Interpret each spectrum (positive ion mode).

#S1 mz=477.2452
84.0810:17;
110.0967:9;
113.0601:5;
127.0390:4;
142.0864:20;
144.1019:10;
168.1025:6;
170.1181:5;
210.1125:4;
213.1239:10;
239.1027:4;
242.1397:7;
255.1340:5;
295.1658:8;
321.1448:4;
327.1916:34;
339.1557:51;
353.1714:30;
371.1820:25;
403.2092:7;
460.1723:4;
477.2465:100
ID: Small ions: 170.1181 C9H16NO2+, 168.1025 C9H14NO2+, 144.1019 C7H14NO2+, 142.0864 C7H12NO2+, 127.0390 C6H7O3+, 113.0601 C6H9O2+, 110.0967 C7H12N+, 84.0810 C5H10N+. Commonly read as 84.0810 (lysine or pipecolate immonium), though other structures fit. No confident formula. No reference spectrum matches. Eluted at 225 s.

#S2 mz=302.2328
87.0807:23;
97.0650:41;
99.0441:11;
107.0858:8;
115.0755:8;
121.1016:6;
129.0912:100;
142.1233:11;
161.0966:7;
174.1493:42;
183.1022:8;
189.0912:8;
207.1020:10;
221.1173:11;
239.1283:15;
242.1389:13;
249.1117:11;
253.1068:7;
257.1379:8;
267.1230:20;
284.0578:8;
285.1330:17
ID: Small ions: 174.1493 C9H20NO2+, 142.1233 C8H16NO+, 129.0912 C7H13O2+, 115.0755 C6H11O2+, 99.0441 C5H7O2+, 97.0650 C6H9O+, 87.0807 C5H11O+. Candidate ion formulas, none certain: C16H32NO4+ (50% of fragment height). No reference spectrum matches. Eluted at 281 s.

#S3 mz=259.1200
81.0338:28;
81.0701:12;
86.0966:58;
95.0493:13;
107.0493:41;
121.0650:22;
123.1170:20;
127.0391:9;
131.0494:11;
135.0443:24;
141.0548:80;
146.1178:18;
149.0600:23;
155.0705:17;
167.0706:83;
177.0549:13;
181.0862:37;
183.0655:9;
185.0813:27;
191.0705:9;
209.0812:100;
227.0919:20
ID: Small ions: 146.1178 C7H16NO2+, 123.1170 C9H15+, 121.0650 C8H9O+, 107.0493 C7H7O+, 95.0493 C6H7O+, 86.0966 C5H12N+, 81.0701 C6H9+, 81.0338 C5H5O+. Commonly read as 86.0966 (leucine or isoleucine immonium), though other structures fit. No confident formula. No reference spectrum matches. Eluted at 290 s.

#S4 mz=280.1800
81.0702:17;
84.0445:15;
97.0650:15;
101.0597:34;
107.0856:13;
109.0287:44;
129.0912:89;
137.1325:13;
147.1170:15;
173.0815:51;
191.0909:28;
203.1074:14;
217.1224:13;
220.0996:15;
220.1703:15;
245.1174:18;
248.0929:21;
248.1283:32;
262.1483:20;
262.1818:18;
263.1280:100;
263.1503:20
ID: Small ions: 147.1170 C11H15+, 137.1325 C10H17+, 129.0912 C7H13O2+, 107.0856 C8H11+, 101.0597 C5H9O2+, 81.0702 C6H9+. No confident formula. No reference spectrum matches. Eluted at 400 s.

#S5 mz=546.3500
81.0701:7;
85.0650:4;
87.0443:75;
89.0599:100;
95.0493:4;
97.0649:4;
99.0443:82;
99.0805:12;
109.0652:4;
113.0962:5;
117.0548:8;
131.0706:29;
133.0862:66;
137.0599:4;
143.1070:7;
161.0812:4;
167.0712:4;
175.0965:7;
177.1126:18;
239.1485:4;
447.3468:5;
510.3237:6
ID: Ion C24H52NO12+, likely [M+NH4]+ of C24H48O12; structure open. Confidence 0.85. Eluted at 425 s.
Peak assignments: m/z 81.0701 C6H9+ | m/z 87.0443 C4H7O2+ | m/z 89.0599 C4H9O2+ | m/z 95.0493 C6H7O+ | m/z 99.0443 C5H7O2+ | m/z 99.0805 C6H11O+ | m/z 113.0962 C7H13O+ | m/z 117.0548 C5H9O3+ | m/z 131.0706 C6H11O3+ | m/z 133.0862 C6H13O3+ | m/z 143.1070 C8H15O2+ | m/z 167.0712 C9H11O3+ | m/z 175.0965 C8H15O4+ | m/z 177.1126 C8H17O4+ | m/z 239.1485 C10H23O6+
Possible structures (probability): C=COCCOCCOCCOCCOCCOCCOCCOCCOCCOCCOCCO as [M+NH4]+: 16% | C1COCCOCCOCCOCCOCCOCCOCCOCCOCCOCCOCCO1 as [M+NH4]+: 7% | NCCOCCOCCOCCOCCOCCOCCOCCOCCOCCOCCOCCO as [M+H]+: 5% | C=CCOCC(O)COCCOCCOCCOCCOCCOCCOCCOCCOCCO as [M+NH4]+ (in silico): 3% | not listed: 69%

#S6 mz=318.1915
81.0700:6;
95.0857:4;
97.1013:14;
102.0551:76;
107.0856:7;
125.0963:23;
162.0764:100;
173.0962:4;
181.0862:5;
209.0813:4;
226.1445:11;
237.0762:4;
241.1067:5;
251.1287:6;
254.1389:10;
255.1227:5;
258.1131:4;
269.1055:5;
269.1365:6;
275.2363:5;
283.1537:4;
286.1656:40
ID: Ion C15H28NO6+, likely [M+H]+ of C15H27NO6; structure open. Confidence 0.81. Eluted at 428 s.
Peak assignments: m/z 81.0700 C6H9+ | m/z 97.1013 C7H13+ | m/z 102.0551 C4H8NO2+ | m/z 107.0856 C8H11+ | m/z 125.0963 C8H13O+ | m/z 162.0764 C6H12NO4+ | m/z 226.1445 C12H20NO3+ | m/z 241.1067 C12H17O5+ | m/z 251.1287 C14H19O4+ | m/z 254.1389 C13H20NO4+ | m/z 255.1227 C13H19O5+ | m/z 286.1656 C14H24NO5+

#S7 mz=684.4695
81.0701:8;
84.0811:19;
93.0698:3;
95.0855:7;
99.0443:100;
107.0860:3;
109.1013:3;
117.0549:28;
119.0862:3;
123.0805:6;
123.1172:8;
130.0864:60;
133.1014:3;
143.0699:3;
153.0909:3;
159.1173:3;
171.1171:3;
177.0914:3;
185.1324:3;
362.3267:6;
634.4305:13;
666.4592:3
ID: Tentative composition C37H66NO10+. Another ion of the same compound would help confirm this. Confidence 0.55. Eluted at 574 s.
Peak assignments: m/z 81.0701 C6H9+ | m/z 84.0811 C5H10N+ | m/z 95.0855 C7H11+ | m/z 99.0443 C5H7O2+ | m/z 117.0549 C5H9O3+ | m/z 123.0805 C8H11O+ | m/z 123.1172 C9H15+ | m/z 130.0864 C6H12NO2+ | m/z 362.3267 C20H44NO4+ | m/z 634.4305 C36H60NO8+

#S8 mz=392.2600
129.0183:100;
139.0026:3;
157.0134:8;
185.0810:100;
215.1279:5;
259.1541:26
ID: Small ions: 157.0134 C6H5O5+, 129.0183 C5H5O4+. No confident formula. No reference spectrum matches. Eluted at 632 s.

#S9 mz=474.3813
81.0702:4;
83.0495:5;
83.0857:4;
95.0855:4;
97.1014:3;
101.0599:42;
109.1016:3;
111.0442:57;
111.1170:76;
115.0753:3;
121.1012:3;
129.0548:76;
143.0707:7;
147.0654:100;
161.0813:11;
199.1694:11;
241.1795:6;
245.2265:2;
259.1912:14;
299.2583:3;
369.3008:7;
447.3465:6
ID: Ion C26H52NO6+, likely [M+NH4]+ of C26H48O6; structure open. Confidence 0.83. Eluted at 702 s.
Peak assignments: m/z 83.0495 C5H7O+ | m/z 83.0857 C6H11+ | m/z 101.0599 C5H9O2+ | m/z 111.0442 C6H7O2+ | m/z 111.1170 C8H15+ | m/z 129.0548 C6H9O3+ | m/z 143.0707 C7H11O3+ | m/z 147.0654 C6H11O4+ | m/z 161.0813 C7H13O4+ | m/z 199.1694 C12H23O2+ | m/z 241.1795 C14H25O3+ | m/z 259.1912 C14H27O4+ | m/z 369.3008 C22H41O4+

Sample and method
Source given for the study: environmental samples
Acquired on: Q Exactive
Extract: solid-phase extraction (PPL)
Setting: coral reef, Moorea
Material: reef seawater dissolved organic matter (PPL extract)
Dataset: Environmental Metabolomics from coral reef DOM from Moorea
